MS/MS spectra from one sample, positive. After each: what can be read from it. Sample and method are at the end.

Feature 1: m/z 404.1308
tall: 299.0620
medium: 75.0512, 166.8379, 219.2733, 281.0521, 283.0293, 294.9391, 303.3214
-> Reads as siloxane background ion. Confidence 0.95. Retention time: 883 s.

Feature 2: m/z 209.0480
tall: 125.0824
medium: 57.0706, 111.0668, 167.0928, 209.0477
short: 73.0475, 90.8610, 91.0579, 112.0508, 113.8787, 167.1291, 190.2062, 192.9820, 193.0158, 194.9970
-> Reads as inorganic or metal-containing ion. This scan alone may not settle the call. Confidence 0.78. Retention time: 886 s.

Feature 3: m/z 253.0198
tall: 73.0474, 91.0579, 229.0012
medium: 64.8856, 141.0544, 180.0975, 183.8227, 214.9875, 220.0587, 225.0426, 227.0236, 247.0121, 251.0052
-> Probably not a sample metabolite as such: iron adduct ion, FeC7H17O4S+. Confidence 0.92. Retention time: 886 s.

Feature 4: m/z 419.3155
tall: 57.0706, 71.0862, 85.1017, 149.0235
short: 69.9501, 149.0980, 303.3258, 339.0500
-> Ion C26H43O4+, likely [M+H]+ of C26H42O4; structure open. Class: Benzene and substituted derivatives. Confidence 0.98. Retention time: 887 s.
Candidates for C26H42O4 [M+H]+, with the chance of each: 30% Diisononyl phthalate, CC(C)CCCCCCOC(=O)c1ccccc1C(=O)OCCCCCCC(C)C | 5% Bis(3,5,5-trimethylhexyl) phthalate, CC(CCOC(=O)c1ccccc1C(=O)OCCC(C)CC(C)(C)C)CC(C)(C)C | 3% bis(2,4-dimethylheptyl) benzene-1,2-dicarboxylate, CCCC(C)CC(C)COC(=O)c1ccccc1C(=O)OCC(C)CC(C)CCC | 62% none of these
Assigned peaks: 57.0706 C4H9+ | 71.0862 C5H11+ | 85.1017 C6H13+ | 149.0235 C8H5O3+

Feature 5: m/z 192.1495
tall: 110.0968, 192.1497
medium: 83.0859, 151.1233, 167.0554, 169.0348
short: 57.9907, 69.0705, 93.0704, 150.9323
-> Tentative composition C11H18N3+. Confidence 0.57. Retention time: 888 s.
Candidates for C11H17N3 [M+H]+, with the chance of each: 14% 2-cyclohexyl-4,6-dimethyl-1,3,5-triazine, Cc1nc(C)nc(C2CCCCC2)n1 | 86% none of these
Assigned peaks: 69.0705 C5H9+ | 83.0859 C6H11+ | 93.0704 C7H9+ (C4H9N3 lost) | 110.0968 C7H12N+ (C4H6N2 lost) | 151.1233 C9H15N2+ (C2H3N lost) | 192.1497 C11H18N3+ (precursor)

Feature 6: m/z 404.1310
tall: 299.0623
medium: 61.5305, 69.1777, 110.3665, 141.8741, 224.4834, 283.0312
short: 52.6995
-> Reads as siloxane background ion. This scan alone may not settle the call. Confidence 0.93. Retention time: 889 s.

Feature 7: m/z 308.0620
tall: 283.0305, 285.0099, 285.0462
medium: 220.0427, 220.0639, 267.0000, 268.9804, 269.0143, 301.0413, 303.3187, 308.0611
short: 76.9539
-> Reads as metal adduct ion. Confidence 0.62. Retention time: 892 s.

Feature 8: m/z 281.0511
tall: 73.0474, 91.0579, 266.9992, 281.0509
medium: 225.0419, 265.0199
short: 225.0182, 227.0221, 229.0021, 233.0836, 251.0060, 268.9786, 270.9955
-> Reads as siloxane background ion. Confidence 0.95. Retention time: 893 s.

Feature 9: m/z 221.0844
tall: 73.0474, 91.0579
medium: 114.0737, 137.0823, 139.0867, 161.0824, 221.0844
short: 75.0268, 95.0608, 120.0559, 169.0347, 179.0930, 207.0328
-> Reads as metal adduct ion. Confidence 0.97. Retention time: 895 s.

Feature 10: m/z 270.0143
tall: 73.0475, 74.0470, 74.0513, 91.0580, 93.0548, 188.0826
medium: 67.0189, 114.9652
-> Reads as siloxane background ion. Confidence 0.95. Retention time: 900 s.

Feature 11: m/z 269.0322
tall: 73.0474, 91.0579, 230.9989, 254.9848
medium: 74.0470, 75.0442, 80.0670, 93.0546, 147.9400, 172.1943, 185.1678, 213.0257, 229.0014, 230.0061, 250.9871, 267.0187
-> Small ions: 93.0546 C3H9O3+, 75.0442 C3H7O2+. No formula scored well. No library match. Retention time: 901 s.

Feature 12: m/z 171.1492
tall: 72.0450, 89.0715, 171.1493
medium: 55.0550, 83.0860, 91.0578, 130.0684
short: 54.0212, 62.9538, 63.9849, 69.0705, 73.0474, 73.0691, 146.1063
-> Ion C9H19N2O+, likely [M+H]+ of C9H18N2O; structure open. Confidence 0.89. Retention time: 902 s.
Candidates for C9H18N2O [M+H]+, with the chance of each: 14% 3-Cyclohexyl-1,1-dimethylurea, CN(C)C(=O)NC1CCCCC1 | 86% none of these
Assigned peaks: 55.0550 C4H7+ | 72.0450 C3H6NO+ (C6H13N lost) | 83.0860 C6H11+ (C3H8N2O lost) | 89.0715 C3H9N2O+ (C6H10 lost) | 171.1493 C9H19N2O+ (precursor)

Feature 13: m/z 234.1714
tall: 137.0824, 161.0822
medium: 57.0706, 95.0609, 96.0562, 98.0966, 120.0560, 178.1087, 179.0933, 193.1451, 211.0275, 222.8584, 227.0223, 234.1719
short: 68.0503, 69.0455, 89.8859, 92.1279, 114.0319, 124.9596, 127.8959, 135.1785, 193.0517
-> Ion C12H20N5+, likely [M+H]+ of C12H19N5; structure open. Confidence 0.75. Retention time: 908 s.
Assigned peaks: 57.0706 C4H9+ | 95.0609 C5H7N2+ | 96.0562 C4H6N3+ | 98.0966 C6H12N+ | 120.0560 C6H6N3+ | 137.0824 C6H9N4+ (C6H11N lost) | 161.0822 C8H9N4+ (C4H11N lost) | 178.1087 C8H12N5+ (C4H8 lost) | 193.1451 C10H17N4+ (C2H3N lost) | 234.1719 C12H20N5+ (precursor)

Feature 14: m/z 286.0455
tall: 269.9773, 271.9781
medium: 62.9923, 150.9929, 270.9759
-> Reads as inorganic or metal-containing ion. This scan alone may not settle the call. Confidence 0.78. Retention time: 908 s.

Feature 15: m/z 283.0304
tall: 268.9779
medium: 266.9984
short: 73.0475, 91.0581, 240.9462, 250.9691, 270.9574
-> Reads as inorganic or metal-containing ion. Confidence 0.80. Retention time: 909 s.

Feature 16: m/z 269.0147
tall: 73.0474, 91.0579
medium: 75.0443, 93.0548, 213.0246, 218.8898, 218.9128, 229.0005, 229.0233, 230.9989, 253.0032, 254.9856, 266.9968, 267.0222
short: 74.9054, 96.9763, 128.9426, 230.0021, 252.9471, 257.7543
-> No formula scored well. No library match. Retention time: 916 s.

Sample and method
Source given for the study: environmental samples
MS platform: Q Exactive HF
Preparation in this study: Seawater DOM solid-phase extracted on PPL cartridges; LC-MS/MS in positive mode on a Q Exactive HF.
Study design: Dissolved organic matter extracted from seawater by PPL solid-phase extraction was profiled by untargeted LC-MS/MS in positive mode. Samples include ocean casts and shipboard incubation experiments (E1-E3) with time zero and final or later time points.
This injection: method: LC-MS/MS positive mode, Q Exactive HF; material: seawater dissolved organic matter; setting: incubation experiment E1; extract: PPL solid-phase extraction
Title: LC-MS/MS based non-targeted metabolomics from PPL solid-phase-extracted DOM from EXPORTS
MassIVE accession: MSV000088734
